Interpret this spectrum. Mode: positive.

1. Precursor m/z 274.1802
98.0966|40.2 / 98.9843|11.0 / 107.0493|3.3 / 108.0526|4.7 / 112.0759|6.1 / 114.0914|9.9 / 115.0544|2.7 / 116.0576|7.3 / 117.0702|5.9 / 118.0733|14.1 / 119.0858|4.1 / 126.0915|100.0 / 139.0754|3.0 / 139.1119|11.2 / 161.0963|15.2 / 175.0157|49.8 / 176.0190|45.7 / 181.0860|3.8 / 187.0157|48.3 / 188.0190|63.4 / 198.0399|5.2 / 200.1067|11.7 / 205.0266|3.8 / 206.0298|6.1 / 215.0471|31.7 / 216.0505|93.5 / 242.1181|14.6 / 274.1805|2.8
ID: Fragments with one fitting formula: 139.1119 C9H15O+, 126.0915 C7H12NO+, 117.0702 C9H9+, 114.0914 C6H12NO+, 112.0759 C6H10NO+, 98.0966 C6H12N+. Elutes at 7.4 min.

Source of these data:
Source given for the study: environmental samples
Mass spectrometer: Q Exactive
Study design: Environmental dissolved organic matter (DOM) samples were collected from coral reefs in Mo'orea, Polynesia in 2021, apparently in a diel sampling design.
Material: reef water dissolved organic matter
Setting: coral reef
Title: Moorea2021 Diel PearlJam Recharge
Accession: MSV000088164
